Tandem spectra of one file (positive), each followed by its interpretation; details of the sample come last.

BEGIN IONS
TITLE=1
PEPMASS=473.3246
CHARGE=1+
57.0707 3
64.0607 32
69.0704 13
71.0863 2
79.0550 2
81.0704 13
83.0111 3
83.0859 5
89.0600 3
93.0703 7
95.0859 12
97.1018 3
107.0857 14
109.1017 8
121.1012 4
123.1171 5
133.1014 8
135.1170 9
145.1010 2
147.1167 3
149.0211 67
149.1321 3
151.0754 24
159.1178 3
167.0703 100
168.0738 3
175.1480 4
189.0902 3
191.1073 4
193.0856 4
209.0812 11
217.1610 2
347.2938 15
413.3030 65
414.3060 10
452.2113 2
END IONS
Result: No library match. Formula: undetermined. Small ions: 109.1017 C8H13+, 107.0857 C8H11+, 95.0859 C7H11+, 93.0703 C7H9+, 81.0704 C6H9+, 69.0704 C5H9+. RT 7.9 min.

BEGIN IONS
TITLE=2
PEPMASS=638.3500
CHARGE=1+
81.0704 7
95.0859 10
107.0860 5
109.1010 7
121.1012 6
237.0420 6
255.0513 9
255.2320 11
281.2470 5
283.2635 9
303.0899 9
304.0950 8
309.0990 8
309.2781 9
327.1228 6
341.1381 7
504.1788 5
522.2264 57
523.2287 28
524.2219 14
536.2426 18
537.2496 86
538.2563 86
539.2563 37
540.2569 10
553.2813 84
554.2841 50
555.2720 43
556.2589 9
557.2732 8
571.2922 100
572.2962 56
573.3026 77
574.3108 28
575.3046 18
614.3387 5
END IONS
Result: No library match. Formula: undetermined. Small ions: 109.1010 C8H13+, 107.0860 C8H11+, 95.0859 C7H11+, 81.0704 C6H9+. RT 7.7 min.

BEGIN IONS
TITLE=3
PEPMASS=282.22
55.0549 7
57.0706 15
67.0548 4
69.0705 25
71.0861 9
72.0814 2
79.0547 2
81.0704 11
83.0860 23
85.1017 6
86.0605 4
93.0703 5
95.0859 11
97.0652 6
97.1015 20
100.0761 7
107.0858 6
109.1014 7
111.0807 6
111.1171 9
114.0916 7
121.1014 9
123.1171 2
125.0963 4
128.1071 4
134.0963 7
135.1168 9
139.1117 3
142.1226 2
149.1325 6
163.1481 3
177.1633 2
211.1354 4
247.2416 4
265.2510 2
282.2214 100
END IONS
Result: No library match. Formula: undetermined. Small ions: 163.1481 C12H19+, 149.1325 C11H17+, 134.0963 C9H12N+, 111.1171 C8H15+, 109.1014 C8H13+, 107.0858 C8H11+, 97.1015 C7H13+, 97.0652 C6H9O+, 95.0859 C7H11+, 93.0703 C7H9+, 86.0605 C4H8NO+, 85.1017 C6H13+, 83.0860 C6H11+, 81.0704 C6H9+, 79.0547 C6H7+, 72.0814 C4H10N+, 71.0861 C5H11+, 69.0705 C5H9+, 67.0548 C5H7+. RT 7.5 min.

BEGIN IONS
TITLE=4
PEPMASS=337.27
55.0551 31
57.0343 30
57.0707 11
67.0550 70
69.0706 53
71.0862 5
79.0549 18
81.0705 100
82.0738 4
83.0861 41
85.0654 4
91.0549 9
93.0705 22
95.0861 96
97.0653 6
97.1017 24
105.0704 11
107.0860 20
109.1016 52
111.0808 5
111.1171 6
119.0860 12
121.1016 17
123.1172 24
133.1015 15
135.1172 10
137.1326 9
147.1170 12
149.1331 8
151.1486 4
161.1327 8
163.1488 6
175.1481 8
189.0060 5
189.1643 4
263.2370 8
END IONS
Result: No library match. Formula: undetermined. Small ions: 137.1326 C10H17+, 119.0860 C9H11+, 111.1171 C8H15+, 109.1016 C8H13+, 107.0860 C8H11+, 105.0704 C8H9+, 97.1017 C7H13+, 97.0653 C6H9O+, 95.0861 C7H11+, 93.0705 C7H9+, 91.0549 C7H7+, 83.0861 C6H11+, 81.0705 C6H9+, 79.0549 C6H7+, 71.0862 C5H11+. RT 7.5 min.

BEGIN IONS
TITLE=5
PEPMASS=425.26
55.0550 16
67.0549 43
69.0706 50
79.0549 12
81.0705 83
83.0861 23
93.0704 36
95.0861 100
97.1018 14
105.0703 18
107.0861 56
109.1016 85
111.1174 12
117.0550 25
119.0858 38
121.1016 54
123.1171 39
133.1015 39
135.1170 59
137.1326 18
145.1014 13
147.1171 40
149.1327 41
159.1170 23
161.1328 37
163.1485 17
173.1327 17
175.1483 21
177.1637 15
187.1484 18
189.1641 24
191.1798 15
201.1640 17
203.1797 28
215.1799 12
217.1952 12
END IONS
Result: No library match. Formula: undetermined. Small ions: 173.1327 C13H17+, 163.1485 C12H19+, 161.1328 C12H17+, 159.1170 C12H15+, 149.1327 C11H17+, 145.1014 C11H13+, 137.1326 C10H17+, 119.0858 C9H11+, 117.0550 C5H9O3+, 111.1174 C8H15+, 109.1016 C8H13+, 107.0861 C8H11+, 105.0703 C8H9+, 97.1018 C7H13+, 95.0861 C7H11+, 93.0704 C7H9+, 83.0861 C6H11+, 81.0705 C6H9+, 79.0549 C6H7+. RT 7.5 min.

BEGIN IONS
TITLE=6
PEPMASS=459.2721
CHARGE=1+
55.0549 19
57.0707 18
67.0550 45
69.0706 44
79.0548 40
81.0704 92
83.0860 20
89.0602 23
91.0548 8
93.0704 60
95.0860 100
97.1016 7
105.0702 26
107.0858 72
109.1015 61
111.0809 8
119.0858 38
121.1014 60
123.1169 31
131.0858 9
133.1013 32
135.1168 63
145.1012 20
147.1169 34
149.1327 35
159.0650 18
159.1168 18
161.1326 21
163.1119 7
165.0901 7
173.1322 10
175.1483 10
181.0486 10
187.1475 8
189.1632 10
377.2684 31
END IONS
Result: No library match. Formula: undetermined. Small ions: 173.1322 C13H17+, 163.1119 C11H15O+, 161.1326 C12H17+, 159.1168 C12H15+, 149.1327 C11H17+, 145.1012 C11H13+, 131.0858 C10H11+, 119.0858 C9H11+, 111.0809 C7H11O+, 109.1015 C8H13+, 107.0858 C8H11+, 105.0702 C8H9+, 97.1016 C7H13+, 95.0860 C7H11+, 93.0704 C7H9+, 91.0548 C7H7+, 89.0602 C4H9O2+, 83.0860 C6H11+, 81.0704 C6H9+, 79.0548 C6H7+. Possible markers: 89.0602 (polyethylene glycol unit). RT 7.6 min.

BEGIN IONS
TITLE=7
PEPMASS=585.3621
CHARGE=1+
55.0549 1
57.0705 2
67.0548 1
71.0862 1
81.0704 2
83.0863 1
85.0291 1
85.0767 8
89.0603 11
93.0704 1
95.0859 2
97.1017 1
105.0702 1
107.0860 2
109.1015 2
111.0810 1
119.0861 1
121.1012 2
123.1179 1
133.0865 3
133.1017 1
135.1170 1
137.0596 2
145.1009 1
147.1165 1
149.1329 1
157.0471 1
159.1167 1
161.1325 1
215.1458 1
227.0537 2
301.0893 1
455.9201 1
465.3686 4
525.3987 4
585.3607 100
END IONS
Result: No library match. Formula: undetermined. Small ions: 161.1325 C12H17+, 159.1167 C12H15+, 149.1329 C11H17+, 145.1009 C11H13+, 119.0861 C9H11+, 109.1015 C8H13+, 107.0860 C8H11+, 105.0702 C8H9+, 97.1017 C7H13+, 95.0859 C7H11+, 93.0704 C7H9+, 89.0603 C4H9O2+, 85.0767 C4H9N2+, 81.0704 C6H9+, 71.0862 C5H11+, 57.0705 C4H9+, 55.0549 C4H7+. Possible markers: 89.0603 (polyethylene glycol unit). RT 7.7 min.

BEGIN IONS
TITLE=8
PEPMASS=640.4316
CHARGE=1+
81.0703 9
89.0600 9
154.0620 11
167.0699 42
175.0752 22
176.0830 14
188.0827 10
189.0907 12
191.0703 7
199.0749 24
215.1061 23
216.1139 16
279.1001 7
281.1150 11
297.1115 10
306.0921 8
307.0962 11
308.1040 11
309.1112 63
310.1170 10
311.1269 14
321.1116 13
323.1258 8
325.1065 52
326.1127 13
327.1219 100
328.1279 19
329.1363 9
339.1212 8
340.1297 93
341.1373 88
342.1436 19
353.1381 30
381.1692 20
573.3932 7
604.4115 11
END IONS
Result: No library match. Formula: undetermined. Small ions: 89.0600 C4H9O2+, 81.0703 C6H9+. RT 7.8 min.

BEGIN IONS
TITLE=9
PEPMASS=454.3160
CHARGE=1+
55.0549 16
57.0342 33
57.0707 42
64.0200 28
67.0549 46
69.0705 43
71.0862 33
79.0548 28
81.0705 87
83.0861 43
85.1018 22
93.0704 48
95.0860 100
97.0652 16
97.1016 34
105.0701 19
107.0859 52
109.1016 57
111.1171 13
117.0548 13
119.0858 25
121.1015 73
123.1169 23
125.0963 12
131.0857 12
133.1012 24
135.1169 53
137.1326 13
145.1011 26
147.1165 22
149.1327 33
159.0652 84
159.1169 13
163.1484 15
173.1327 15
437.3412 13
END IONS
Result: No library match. Formula: undetermined. Small ions: 173.1327 C13H17+, 163.1484 C12H19+, 159.1169 C12H15+, 149.1327 C11H17+, 145.1011 C11H13+, 137.1326 C10H17+, 131.0857 C10H11+, 125.0963 C8H13O+, 119.0858 C9H11+, 117.0548 C5H9O3+, 111.1171 C8H15+, 109.1016 C8H13+, 107.0859 C8H11+, 105.0701 C8H9+, 97.1016 C7H13+, 97.0652 C6H9O+, 95.0860 C7H11+, 93.0704 C7H9+, 85.1018 C6H13+, 83.0861 C6H11+, 81.0705 C6H9+, 79.0548 C6H7+, 71.0862 C5H11+, 69.0705 C5H9+, 67.0549 C5H7+, 55.0549 C4H7+. RT 7.6 min.

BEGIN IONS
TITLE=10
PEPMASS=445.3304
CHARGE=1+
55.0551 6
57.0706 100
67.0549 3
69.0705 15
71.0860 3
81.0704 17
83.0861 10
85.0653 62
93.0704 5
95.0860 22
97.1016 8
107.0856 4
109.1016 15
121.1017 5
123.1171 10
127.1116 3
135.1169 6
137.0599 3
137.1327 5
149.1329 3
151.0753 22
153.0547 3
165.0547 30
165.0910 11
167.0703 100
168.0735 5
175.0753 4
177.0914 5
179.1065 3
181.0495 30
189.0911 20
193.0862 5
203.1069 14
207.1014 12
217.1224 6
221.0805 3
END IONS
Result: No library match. Formula: undetermined. Small ions: 137.1327 C10H17+, 109.1016 C8H13+, 97.1016 C7H13+, 95.0860 C7H11+, 85.0653 C5H9O+, 83.0861 C6H11+, 81.0704 C6H9+, 69.0705 C5H9+. RT 7.8 min.

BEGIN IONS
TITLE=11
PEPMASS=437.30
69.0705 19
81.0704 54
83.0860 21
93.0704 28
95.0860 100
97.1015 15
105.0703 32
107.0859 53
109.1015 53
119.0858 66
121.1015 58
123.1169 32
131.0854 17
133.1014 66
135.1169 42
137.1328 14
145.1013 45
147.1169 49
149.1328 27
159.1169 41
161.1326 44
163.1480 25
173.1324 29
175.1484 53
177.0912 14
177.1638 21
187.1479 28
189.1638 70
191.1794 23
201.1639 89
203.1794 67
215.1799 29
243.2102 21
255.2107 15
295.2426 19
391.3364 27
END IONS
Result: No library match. Formula: undetermined. Small ions: 173.1324 C13H17+, 163.1480 C12H19+, 161.1326 C12H17+, 159.1169 C12H15+, 149.1328 C11H17+, 145.1013 C11H13+, 137.1328 C10H17+, 131.0854 C10H11+, 119.0858 C9H11+, 109.1015 C8H13+, 107.0859 C8H11+, 105.0703 C8H9+, 97.1015 C7H13+, 95.0860 C7H11+, 93.0704 C7H9+, 83.0860 C6H11+, 81.0704 C6H9+, 69.0705 C5H9+. RT 7.6 min.

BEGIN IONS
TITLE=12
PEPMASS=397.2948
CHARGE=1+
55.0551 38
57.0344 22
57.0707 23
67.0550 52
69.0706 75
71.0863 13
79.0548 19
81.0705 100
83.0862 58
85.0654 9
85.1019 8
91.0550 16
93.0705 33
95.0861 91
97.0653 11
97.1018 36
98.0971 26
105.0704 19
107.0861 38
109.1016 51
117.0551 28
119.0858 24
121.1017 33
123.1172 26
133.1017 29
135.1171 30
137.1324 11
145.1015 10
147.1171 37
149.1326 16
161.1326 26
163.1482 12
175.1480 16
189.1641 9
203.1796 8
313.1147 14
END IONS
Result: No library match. Formula: undetermined. Small ions: 163.1482 C12H19+, 161.1326 C12H17+, 149.1326 C11H17+, 145.1015 C11H13+, 137.1324 C10H17+, 119.0858 C9H11+, 117.0551 C5H9O3+, 109.1016 C8H13+, 107.0861 C8H11+, 105.0704 C8H9+, 98.0971 C6H12N+, 97.1018 C7H13+, 97.0653 C6H9O+, 95.0861 C7H11+, 93.0705 C7H9+, 85.1019 C6H13+, 85.0654 C5H9O+, 83.0862 C6H11+, 81.0705 C6H9+, 79.0548 C6H7+. RT 7.5 min.

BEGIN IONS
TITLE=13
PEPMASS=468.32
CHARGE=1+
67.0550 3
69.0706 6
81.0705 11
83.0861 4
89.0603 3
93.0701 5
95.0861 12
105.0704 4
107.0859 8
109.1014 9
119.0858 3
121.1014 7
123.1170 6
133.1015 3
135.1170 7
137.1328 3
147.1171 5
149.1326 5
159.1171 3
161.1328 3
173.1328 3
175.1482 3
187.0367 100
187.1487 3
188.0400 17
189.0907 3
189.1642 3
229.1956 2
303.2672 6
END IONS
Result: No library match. Formula: undetermined. Small ions: 109.1014 C8H13+, 107.0859 C8H11+, 95.0861 C7H11+, 81.0705 C6H9+, 69.0706 C5H9+. RT 7.8 min.

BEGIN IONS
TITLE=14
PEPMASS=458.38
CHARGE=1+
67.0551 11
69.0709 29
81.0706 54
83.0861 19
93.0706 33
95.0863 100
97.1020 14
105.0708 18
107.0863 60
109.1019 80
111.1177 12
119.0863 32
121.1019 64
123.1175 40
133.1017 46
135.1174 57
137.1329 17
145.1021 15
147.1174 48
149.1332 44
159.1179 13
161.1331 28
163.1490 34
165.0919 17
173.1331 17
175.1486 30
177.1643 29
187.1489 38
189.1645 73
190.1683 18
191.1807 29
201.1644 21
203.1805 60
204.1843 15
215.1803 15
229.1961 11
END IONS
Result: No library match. Formula: undetermined. Small ions: 173.1331 C13H17+, 163.1490 C12H19+, 161.1331 C12H17+, 149.1332 C11H17+, 137.1329 C10H17+, 119.0863 C9H11+, 109.1019 C8H13+, 93.0706 C7H9+, 83.0861 C6H11+. RT 7.6 min.

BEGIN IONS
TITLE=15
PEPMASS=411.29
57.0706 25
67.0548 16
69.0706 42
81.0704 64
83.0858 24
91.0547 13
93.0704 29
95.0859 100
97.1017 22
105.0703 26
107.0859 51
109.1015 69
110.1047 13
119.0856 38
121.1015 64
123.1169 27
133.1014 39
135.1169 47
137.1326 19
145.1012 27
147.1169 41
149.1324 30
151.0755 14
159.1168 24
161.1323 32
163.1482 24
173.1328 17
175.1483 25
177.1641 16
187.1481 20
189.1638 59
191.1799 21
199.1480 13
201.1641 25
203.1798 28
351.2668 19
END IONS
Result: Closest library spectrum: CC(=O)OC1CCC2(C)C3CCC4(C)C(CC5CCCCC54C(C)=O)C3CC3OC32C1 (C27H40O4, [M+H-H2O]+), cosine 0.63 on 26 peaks; too weak to name it. Formula: undetermined. Small ions: 173.1328 C13H17+, 163.1482 C12H19+, 161.1323 C12H17+, 159.1168 C12H15+, 149.1324 C11H17+, 145.1012 C11H13+, 137.1326 C10H17+, 119.0856 C9H11+, 109.1015 C8H13+, 107.0859 C8H11+, 105.0703 C8H9+, 97.1017 C7H13+, 95.0859 C7H11+, 93.0704 C7H9+, 91.0547 C7H7+, 83.0858 C6H11+, 81.0704 C6H9+, 69.0706 C5H9+, 67.0548 C5H7+. RT 7.6 min.

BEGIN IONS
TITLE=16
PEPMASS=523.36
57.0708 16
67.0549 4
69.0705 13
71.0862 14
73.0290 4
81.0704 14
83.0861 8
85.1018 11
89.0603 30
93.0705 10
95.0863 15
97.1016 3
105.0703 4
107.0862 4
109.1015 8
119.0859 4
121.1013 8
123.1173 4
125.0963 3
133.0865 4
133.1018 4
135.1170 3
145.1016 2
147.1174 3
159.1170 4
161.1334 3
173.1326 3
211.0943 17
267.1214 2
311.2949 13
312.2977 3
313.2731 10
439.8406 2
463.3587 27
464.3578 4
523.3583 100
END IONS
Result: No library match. Formula: undetermined. Small ions: 173.1326 C13H17+, 159.1170 C12H15+, 145.1016 C11H13+, 125.0963 C8H13O+, 119.0859 C9H11+, 109.1015 C8H13+, 107.0862 C8H11+, 105.0703 C8H9+, 97.1016 C7H13+, 93.0705 C7H9+, 89.0603 C4H9O2+, 85.1018 C6H13+, 83.0861 C6H11+, 81.0704 C6H9+, 73.0290 C3H5O2+, 71.0862 C5H11+, 69.0705 C5H9+, 67.0549 C5H7+. Possible markers: 89.0603 (polyethylene glycol unit). RT 7.9 min.

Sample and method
Species: Euphorbiaceae
MS platform: Q-Exactive Plus
Preparation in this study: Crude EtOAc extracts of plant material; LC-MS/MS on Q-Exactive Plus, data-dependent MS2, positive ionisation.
Material: plant crude extract
Setting: New Caledonia
Extract: ethyl acetate
Method: Q-Exactive Plus, ddMS2, positive mode
Study: New Caledonian Euphorbiaceae part2
Repository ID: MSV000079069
